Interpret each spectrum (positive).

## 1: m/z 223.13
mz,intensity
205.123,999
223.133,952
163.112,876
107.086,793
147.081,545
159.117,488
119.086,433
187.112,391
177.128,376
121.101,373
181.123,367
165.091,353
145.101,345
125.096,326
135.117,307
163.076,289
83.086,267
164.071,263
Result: Fragments with one fitting formula: 165.091 C10H13O2+, 125.096 C8H13O+, 83.086 C6H11+. Retention 335 s.

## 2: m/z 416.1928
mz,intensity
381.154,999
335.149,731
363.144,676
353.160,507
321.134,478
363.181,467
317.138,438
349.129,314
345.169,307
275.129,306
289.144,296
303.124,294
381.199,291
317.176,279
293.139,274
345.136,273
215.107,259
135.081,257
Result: Fragments with one fitting formula: 135.081 C9H11O+. Retention 335 s.

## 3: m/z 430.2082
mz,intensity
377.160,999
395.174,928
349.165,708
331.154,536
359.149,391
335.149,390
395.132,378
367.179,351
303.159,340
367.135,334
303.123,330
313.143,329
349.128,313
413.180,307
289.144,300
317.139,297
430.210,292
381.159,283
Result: Unknown. Retention 336 s.

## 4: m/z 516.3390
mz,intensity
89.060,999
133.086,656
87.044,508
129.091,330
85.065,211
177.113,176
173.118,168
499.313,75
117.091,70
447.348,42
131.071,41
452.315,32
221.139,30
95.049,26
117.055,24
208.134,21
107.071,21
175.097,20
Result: Fragments with one fitting formula: 173.118 C9H17O3+, 133.086 C6H13O3+, 129.091 C7H13O2+, 117.091 C6H13O2+, 89.060 C4H9O2+, 87.044 C4H7O2+, 85.065 C5H9O+. Retention 336 s.

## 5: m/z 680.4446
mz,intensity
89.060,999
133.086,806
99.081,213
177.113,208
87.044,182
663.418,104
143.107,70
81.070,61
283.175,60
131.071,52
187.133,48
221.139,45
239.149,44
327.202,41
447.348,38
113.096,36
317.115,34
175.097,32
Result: Fragments with one fitting formula: 143.107 C8H15O2+, 133.086 C6H13O3+, 131.071 C6H11O3+, 99.081 C6H11O+, 89.060 C4H9O2+, 87.044 C4H7O2+, 81.070 C6H9+. Retention 336 s.

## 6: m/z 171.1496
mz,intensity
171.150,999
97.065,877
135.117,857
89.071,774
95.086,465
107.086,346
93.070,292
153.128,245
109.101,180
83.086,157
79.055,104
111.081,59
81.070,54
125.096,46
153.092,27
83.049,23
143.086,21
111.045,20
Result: Fragments with one fitting formula: 125.096 C8H13O+, 111.081 C7H11O+, 109.101 C8H13+, 97.065 C6H9O+, 95.086 C7H11+, 89.071 C3H9N2O+, 83.086 C6H11+, 81.070 C6H9+. Retention 337 s.

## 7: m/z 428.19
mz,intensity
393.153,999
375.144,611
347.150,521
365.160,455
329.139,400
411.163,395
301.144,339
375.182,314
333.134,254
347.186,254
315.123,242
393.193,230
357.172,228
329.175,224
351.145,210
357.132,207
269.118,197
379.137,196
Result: No confident match or formula. Retention 338 s.

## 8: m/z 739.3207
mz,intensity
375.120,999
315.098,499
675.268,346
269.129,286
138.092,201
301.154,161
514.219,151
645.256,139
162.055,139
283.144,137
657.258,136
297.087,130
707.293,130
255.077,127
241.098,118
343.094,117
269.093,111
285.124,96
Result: Fragments with one fitting formula: 138.092 C8H12NO+. Retention 339 s.

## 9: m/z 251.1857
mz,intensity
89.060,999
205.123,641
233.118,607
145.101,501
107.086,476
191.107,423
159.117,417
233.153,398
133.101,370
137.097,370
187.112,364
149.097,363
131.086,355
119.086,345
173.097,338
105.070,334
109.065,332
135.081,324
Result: Fragments with one fitting formula: 89.060 C4H9O2+. Retention 339 s.

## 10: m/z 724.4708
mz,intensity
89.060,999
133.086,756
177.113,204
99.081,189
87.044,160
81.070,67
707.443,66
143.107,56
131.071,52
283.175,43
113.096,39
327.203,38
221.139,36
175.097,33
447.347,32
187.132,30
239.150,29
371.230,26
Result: Fragments with one fitting formula: 143.107 C8H15O2+, 133.086 C6H13O3+, 131.071 C6H11O3+, 99.081 C6H11O+, 89.060 C4H9O2+, 87.044 C4H7O2+, 81.070 C6H9+. Retention 342 s.

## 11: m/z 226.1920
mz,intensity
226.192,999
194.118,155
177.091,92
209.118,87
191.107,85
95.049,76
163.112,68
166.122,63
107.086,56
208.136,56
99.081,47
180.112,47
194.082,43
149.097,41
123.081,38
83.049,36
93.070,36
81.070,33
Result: Fragments with one fitting formula: 123.081 C8H11O+, 107.086 C8H11+, 99.081 C6H11O+, 95.049 C6H7O+, 93.070 C7H9+, 83.049 C5H7O+, 81.070 C6H9+. Retention 343 s.

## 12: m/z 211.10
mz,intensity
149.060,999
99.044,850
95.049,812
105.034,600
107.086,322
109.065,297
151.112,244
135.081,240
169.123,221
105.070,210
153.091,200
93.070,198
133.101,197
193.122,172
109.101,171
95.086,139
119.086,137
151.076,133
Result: Fragments with one fitting formula: 133.101 C10H13+, 119.086 C9H11+, 109.101 C8H13+, 107.086 C8H11+, 105.070 C8H9+, 95.086 C7H11+, 93.070 C7H9+. Retention 344 s.

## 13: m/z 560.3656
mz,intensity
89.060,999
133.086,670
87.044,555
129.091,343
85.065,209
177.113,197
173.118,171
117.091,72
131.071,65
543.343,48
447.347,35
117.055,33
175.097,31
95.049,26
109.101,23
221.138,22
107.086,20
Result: Fragments with one fitting formula: 173.118 C9H17O3+, 133.086 C6H13O3+, 131.071 C6H11O3+, 129.091 C7H13O2+, 117.091 C6H13O2+, 89.060 C4H9O2+, 87.044 C4H7O2+, 85.065 C5H9O+. Retention 344 s.

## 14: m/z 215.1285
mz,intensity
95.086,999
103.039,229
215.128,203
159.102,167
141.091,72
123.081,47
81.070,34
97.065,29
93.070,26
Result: Fragments with one fitting formula: 159.102 C8H15O3+, 141.091 C8H13O2+, 103.039 C4H7O3+, 95.086 C7H11+. Retention 345 s.

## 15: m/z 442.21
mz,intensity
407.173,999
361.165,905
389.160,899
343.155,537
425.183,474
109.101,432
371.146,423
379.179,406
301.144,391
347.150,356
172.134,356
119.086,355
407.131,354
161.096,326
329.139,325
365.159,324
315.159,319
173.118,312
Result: Fragments with one fitting formula: 173.118 C9H17O3+, 119.086 C9H11+, 109.101 C8H13+. Retention 345 s.

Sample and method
Source given for the study: environmental samples
Acquired on: Q Exactive
Preparation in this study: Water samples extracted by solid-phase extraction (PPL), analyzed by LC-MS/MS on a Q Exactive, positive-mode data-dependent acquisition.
Extract: solid-phase extraction (PPL)
Setting: coral reef, Moorea
Material: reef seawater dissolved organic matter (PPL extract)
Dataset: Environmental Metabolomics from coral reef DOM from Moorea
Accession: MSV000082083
